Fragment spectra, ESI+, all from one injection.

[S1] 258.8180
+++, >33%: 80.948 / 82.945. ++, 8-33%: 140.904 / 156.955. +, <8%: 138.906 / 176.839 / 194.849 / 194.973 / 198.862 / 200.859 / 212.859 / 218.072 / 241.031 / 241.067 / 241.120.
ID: Reads as inorganic or metal-containing ion. Retention 42 s.

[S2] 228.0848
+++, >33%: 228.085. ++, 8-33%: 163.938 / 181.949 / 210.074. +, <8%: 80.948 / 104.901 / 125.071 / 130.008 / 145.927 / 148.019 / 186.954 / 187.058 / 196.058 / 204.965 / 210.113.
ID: Ion formula probably C8H15NNaO5+. A better scan would help confirm this. Retention 44 s.

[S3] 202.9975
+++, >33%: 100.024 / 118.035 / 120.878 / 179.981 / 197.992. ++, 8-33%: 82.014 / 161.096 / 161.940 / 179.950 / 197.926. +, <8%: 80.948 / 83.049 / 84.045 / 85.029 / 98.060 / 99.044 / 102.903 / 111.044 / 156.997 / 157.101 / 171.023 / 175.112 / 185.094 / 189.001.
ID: Reads as magnesium adduct ion (MgC4H7N2O4S+). Retention 47 s.

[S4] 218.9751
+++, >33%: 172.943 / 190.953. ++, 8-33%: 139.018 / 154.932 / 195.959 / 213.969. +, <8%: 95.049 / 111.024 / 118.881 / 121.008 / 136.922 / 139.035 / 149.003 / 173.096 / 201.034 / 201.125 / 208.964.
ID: Reads as inorganic or metal-containing ion. Retention 54 s.

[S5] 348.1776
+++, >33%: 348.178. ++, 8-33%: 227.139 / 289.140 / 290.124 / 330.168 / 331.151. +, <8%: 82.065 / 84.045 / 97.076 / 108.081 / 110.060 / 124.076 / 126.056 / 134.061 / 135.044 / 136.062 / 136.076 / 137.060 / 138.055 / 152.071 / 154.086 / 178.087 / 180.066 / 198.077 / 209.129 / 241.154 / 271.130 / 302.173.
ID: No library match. Candidate ion formulas, none certain: C14H26N3O7+ (80% of fragment height). Top candidate: [M+H]+ of C14H25N3O7. Assuming C14H26N3O7+: fragments: 331.151 C14H23N2O7+, 290.124 C12H20NO7+, 289.140 C12H21N2O6+, 227.139 C11H19N2O3+, 209.129 C11H17N2O2+, 198.077 C9H12NO4+, 180.066 C9H10NO3+, 178.087 C10H12NO2+, 154.086 C8H12NO2+, 152.071 C8H10NO2+, 138.055 C7H8NO2+, 137.060 C8H9O2+, 136.076 C8H10NO+, 135.044 C8H7O2+, 134.061 C8H8NO+, 126.056 C6H8NO2+, 124.076 C7H10NO+, 110.060 C6H8NO+, 108.081 C7H10N+, 97.076 C5H9N2+, 84.045 C4H6NO+, 82.065 C5H8N+. Mass differences fit NH3 to 331.151, H2O to 330.168, CH2O2 to 302.173. Retention 56 s.

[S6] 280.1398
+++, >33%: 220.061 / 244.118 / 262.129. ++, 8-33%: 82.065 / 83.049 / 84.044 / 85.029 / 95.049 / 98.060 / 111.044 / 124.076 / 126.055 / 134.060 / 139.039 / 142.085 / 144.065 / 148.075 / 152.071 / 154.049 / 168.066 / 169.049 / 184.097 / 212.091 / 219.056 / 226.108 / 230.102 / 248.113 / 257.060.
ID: Likely formula C11H21NO7 ([M+H]+, ion C11H22NO7+). Retention 57 s.
Assigned peaks: 262.129 C11H20NO6+ (loss of H2O) | 248.113 C10H18NO6+ (loss of CH4O) | 244.118 C11H18NO5+ (loss of 2 H2O) | 230.102 C10H16NO5+ (loss of CH6O2) | 226.108 C11H16NO4+ (loss of 3 H2O) | 212.091 C10H14NO4+ (loss of CH8O3) | 184.097 C9H14NO3+ (loss of C2H8O4) | 169.049 C8H9O4+ | 168.066 C8H10NO3+ | 154.049 C7H8NO3+ | 152.071 C8H10NO2+ | 148.075 C9H10NO+ | 144.065 C6H10NO3+ | 142.085 C7H12NO2+ | 139.039 C7H7O3+ | 134.060 C8H8NO+ | 126.055 C6H8NO2+ | 124.076 C7H10NO+ | 111.044 C6H7O2+ | 98.060 C5H8NO+ | 95.049 C6H7O+ | 85.029 C4H5O2+ | 84.044 C4H6NO+ | 83.049 C5H7O+ | 82.065 C5H8N+

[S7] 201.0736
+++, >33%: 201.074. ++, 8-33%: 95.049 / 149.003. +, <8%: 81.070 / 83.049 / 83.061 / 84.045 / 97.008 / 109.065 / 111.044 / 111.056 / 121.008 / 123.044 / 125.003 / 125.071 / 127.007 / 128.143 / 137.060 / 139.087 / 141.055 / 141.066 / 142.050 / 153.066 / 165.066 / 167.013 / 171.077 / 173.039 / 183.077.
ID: Ion formula probably C7H14NaO5+. This ion alone may not settle the call. Retention 57 s.

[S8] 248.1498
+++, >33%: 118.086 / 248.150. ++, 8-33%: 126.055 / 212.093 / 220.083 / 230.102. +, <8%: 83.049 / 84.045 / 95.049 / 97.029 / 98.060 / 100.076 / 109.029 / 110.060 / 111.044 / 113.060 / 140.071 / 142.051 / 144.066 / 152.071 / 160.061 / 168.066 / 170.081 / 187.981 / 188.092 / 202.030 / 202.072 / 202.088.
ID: Ion formula probably C11H22NO5+. The call may need more than this one scan. Retention 58 s.
Assigned peaks: 248.150 precursor | 188.092 C8H14NO4+ (loss of C3H8O) | 170.081 C8H12NO3+ (loss of C3H10O2) | 168.066 C8H10NO3+ (loss of C3H12O2) | 160.061 C6H10NO4+ (loss of C5H12O) | 152.071 C8H10NO2+ (loss of C3H12O3) | 113.060 C6H9O2+ | 111.044 C6H7O2+ | 109.029 C6H5O2+ | 97.029 C5H5O2+ | 95.049 C6H7O+ | 83.049 C5H7O+

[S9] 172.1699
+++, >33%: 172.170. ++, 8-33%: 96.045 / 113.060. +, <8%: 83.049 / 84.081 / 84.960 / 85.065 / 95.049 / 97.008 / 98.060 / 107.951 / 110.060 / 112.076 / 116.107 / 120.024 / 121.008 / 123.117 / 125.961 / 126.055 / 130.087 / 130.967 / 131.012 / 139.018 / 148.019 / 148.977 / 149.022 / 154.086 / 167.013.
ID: Ion formula probably C10H22NO+. Retention 58 s.

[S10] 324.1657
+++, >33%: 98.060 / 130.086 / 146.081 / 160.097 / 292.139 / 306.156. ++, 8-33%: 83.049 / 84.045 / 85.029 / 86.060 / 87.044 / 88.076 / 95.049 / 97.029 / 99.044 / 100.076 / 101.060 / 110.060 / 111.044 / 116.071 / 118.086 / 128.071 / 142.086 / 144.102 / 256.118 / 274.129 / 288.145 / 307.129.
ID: The ion is C13H26NO8+. A better scan would help confirm this. Retention 61 s.
Assigned peaks: 306.156 C13H24NO7+ (loss of H2O) | 292.139 C12H22NO7+ (loss of CH4O) | 288.145 C13H22NO6+ (loss of 2 H2O) | 274.129 C12H20NO6+ (loss of CH6O2) | 256.118 C12H18NO5+ (loss of CH8O3) | 160.097 C7H14NO3+ | 146.081 C6H12NO3+ | 144.102 C7H14NO2+ | 142.086 C7H12NO2+ | 130.086 C6H12NO2+ | 128.071 C6H10NO2+ | 118.086 C5H12NO2+ | 116.071 C5H10NO2+ | 111.044 C6H7O2+ | 110.060 C6H8NO+ | 101.060 C5H9O2+ | 100.076 C5H10NO+ | 99.044 C5H7O2+ | 98.060 C5H8NO+ | 97.029 C5H5O2+ | 95.049 C6H7O+ | 88.076 C4H10NO+ | 87.044 C4H7O2+ | 86.060 C4H8NO+ | 85.029 C4H5O2+ | 84.045 C4H6NO+ | 83.049 C5H7O+

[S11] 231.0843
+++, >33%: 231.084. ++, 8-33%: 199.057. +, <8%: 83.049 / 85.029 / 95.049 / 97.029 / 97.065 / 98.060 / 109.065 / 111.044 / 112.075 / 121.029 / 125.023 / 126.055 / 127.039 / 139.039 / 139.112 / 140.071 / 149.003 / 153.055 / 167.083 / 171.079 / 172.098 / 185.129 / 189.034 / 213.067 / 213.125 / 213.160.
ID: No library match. Formula: undetermined. Mass differences fit CH4O to 199.057. Small ions: 140.071 C7H10NO2+, 127.039 C6H7O3+, 126.055 C6H8NO2+, 112.075 C6H10NO+, 98.060 C5H8NO+, 95.049 C6H7O+. Retention 61 s.

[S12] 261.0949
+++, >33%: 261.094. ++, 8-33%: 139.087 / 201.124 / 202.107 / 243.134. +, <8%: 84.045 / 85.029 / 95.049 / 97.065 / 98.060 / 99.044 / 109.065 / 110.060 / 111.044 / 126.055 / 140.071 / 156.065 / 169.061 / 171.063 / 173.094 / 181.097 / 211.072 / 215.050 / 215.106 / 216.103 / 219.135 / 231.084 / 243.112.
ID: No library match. Formula: undetermined. Mass differences fit CH2O to 231.084. Small ions: 169.061 C7H9N2O3+, 156.065 C7H10NO3+, 140.071 C7H10NO2+, 139.087 C7H11N2O+, 126.055 C6H8NO2+, 111.044 C6H7O2+, 110.060 C6H8NO+, 109.065 C7H9O+, 99.044 C5H7O2+, 98.060 C5H8NO+, 97.065 C6H9O+, 95.049 C6H7O+, 85.029 C4H5O2+, 84.045 C4H6NO+. Often a marker: 84.045 (glutamate or glutamine fragment); isomers are possible. Retention 62 s.

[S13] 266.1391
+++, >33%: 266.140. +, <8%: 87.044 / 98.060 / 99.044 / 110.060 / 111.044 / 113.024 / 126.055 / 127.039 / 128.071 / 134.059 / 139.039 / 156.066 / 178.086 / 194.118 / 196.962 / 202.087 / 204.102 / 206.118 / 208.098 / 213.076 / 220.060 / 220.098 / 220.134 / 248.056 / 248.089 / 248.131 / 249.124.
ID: Ion formula probably C14H20NO4+. Retention 63 s.
Assigned peaks: 266.140 precursor | 220.134 C13H18NO2+ (loss of CH2O2) | 220.098 C12H14NO3+ (loss of C2H6O) | 208.098 C11H14NO3+ (loss of C3H6O) | 206.118 C12H16NO2+ (loss of C2H4O2) | 204.102 C12H14NO2+ (loss of C2H6O2) | 202.087 C12H12NO2+ (loss of C2H8O2) | 194.118 C11H16NO2+ (loss of C3H4O2) | 178.086 C10H12NO2+ (loss of C4H8O2) | 156.066 C7H10NO3+ | 139.039 C7H7O3+ | 134.059 C8H8NO+ | 128.071 C6H10NO2+ | 127.039 C6H7O3+ | 126.055 C6H8NO2+ | 113.024 C5H5O3+ | 111.044 C6H7O2+ | 110.060 C6H8NO+ | 99.044 C5H7O2+ | 98.060 C5H8NO+ | 87.044 C4H7O2+

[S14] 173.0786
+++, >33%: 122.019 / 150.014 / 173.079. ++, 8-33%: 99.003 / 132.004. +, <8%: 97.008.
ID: Ion formula probably C6H14NaO4+. A better scan would help confirm this. Some main peaks are unassigned, so the spectrum may be mixed. Retention 64 s.

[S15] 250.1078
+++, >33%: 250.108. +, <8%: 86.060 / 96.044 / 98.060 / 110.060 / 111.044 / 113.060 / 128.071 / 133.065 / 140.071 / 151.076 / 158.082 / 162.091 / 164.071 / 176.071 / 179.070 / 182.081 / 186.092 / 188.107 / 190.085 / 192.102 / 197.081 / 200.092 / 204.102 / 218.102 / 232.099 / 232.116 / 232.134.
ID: Ion formula probably C13H16NO4+. Retention 65 s.
Assigned peaks: 250.108 precursor | 204.102 C12H14NO2+ (loss of CH2O2) | 200.092 C9H14NO4+ (loss of C4H2) | 197.081 C10H13O4+ (loss of C3H3N) | 192.102 C11H14NO2+ (loss of C2H2O2) | 188.107 C12H14NO+ (loss of CH2O3) | 186.092 C12H12NO+ (loss of CH2O2 + H2O) | 182.081 C9H12NO3+ (loss of C4H4O) | 179.070 C10H11O3+ (loss of C3H5NO) | 176.071 C10H10NO2+ (loss of C3H6O2) | 164.071 C9H10NO2+ (loss of C4H6O2) | 162.091 C10H12NO+ (loss of C3H4O3) | 158.082 C7H12NO3+ (loss of C6H4O) | 151.076 C9H11O2+ (loss of C4H5NO2) | 140.071 C7H10NO2+ | 133.065 C9H9O+ | 128.071 C6H10NO2+ | 113.060 C6H9O2+ | 111.044 C6H7O2+ | 110.060 C6H8NO+ | 98.060 C5H8NO+ | 96.044 C5H6NO+ | 86.060 C4H8NO+

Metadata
Source given for the study: environmental samples
Acquired on: Q Exactive
Extract: solid phase extraction (PPL), methanol
Material: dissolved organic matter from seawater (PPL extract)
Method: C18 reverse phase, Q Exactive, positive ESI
Title: Lab ETNP 2017 and 2018
